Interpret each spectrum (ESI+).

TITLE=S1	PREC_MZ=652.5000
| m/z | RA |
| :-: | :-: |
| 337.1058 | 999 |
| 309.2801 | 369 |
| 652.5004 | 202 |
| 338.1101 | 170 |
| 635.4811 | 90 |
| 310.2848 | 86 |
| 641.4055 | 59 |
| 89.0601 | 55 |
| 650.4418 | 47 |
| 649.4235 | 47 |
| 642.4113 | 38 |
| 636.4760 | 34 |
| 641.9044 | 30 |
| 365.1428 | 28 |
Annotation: Best ion formula, uncertain: C34H70NO10+. Observed at 7.6 min.

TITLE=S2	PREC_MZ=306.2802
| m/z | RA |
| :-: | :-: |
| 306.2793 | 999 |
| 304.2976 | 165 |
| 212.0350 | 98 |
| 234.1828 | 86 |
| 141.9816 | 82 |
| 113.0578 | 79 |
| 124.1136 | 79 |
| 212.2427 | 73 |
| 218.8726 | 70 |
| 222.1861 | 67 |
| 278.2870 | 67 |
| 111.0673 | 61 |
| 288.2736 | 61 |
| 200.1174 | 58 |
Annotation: Best ion formula, uncertain: C20H36NO+. A better scan would help confirm this. Observed at 7.6 min.

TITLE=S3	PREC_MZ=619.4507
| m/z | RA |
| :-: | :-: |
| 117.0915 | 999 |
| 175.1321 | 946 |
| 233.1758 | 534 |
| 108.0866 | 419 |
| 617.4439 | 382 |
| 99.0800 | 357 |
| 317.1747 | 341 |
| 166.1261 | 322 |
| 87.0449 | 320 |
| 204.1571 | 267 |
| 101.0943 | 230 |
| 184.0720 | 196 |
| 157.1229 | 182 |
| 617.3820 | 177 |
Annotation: Small ions: 157.1229 C9H17O2+, 117.0915 C6H13O2+. Observed at 7.7 min.

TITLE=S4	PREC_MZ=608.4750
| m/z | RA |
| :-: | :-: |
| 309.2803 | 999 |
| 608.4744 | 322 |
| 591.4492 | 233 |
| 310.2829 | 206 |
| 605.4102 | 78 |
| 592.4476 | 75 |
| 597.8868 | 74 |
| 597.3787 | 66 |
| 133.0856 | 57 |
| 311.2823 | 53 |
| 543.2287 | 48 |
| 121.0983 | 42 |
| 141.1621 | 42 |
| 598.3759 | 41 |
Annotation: The ion is C32H66NO9+. A better scan would help confirm this. Observed at 7.6 min.

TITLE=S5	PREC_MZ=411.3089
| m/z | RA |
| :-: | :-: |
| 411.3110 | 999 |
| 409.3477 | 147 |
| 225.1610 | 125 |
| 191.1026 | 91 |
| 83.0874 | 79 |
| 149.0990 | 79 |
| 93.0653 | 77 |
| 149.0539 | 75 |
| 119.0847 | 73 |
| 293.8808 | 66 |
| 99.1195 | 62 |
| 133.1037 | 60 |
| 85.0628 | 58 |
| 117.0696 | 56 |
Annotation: Small ions: 119.0847 C9H11+, 117.0696 C9H9+. Observed at 7.6 min.

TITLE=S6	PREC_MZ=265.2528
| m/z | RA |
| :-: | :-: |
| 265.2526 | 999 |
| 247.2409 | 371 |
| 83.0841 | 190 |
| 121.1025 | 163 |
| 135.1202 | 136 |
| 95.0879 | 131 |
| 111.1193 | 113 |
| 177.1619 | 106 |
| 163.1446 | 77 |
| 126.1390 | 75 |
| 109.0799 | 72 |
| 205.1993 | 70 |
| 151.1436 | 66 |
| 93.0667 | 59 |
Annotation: The ion is C18H33O+. Observed at 7.7 min.

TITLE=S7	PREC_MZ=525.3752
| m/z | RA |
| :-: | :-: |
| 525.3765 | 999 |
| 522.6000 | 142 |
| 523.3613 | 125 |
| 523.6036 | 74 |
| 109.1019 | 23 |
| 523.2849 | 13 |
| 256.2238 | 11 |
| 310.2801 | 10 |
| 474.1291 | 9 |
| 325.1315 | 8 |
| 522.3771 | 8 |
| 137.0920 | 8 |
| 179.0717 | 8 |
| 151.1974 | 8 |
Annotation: Best ion formula, uncertain: C28H54NaO7+. A better scan would help confirm this. Observed at 7.7 min.

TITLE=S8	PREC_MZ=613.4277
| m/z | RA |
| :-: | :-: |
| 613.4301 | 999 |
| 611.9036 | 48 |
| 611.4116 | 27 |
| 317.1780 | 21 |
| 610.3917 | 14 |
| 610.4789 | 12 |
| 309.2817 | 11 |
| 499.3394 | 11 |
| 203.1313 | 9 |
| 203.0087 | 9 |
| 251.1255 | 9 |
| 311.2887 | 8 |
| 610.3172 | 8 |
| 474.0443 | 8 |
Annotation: The ion is C32H62NaO9+. Another ion of the same compound would help confirm this. Observed at 7.6 min.

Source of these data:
Species: Homo sapiens
Instrument: maXis
Material: feces
Data set: Danone fermentation study
